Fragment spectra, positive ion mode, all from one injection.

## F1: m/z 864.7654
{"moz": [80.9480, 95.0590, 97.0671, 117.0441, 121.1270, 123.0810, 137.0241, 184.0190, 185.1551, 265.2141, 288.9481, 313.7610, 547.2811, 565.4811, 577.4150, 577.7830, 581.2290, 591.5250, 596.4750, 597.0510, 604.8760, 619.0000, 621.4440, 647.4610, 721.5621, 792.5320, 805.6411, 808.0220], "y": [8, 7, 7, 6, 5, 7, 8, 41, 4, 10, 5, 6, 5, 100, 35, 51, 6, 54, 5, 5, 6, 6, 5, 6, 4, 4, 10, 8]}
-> Tentative composition C53H102NO7+. Elutes at 37.4 min.

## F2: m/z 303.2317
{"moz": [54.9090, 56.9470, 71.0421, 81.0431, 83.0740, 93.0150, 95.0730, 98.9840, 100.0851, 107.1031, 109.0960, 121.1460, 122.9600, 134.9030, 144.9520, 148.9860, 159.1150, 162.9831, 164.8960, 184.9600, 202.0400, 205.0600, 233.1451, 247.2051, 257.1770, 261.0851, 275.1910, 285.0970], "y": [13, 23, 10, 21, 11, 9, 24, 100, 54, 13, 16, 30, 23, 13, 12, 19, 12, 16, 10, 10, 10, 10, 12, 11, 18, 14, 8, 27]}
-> Tentative composition C20H31O2+. Some main peaks are unassigned, so the spectrum may be mixed. Elutes at 37.4 min.

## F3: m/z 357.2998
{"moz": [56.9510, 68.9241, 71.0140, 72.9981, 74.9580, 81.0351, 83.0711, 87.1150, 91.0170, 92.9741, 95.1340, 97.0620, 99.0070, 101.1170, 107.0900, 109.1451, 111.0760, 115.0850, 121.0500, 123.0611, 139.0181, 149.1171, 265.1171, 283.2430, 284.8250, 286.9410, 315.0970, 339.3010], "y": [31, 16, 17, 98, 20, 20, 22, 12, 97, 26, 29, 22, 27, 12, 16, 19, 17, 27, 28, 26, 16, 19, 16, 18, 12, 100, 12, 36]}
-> Tentative composition C21H41O4+. This ion alone may not settle the call. Elutes at 37.4 min.

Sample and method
Organism: Homo sapiens
Acquired on: Orbitrap Eclipse
Material: plasma (NIST SRM 1950 reference material)
Method: MS/MS in quadrupole linear ion trap
Data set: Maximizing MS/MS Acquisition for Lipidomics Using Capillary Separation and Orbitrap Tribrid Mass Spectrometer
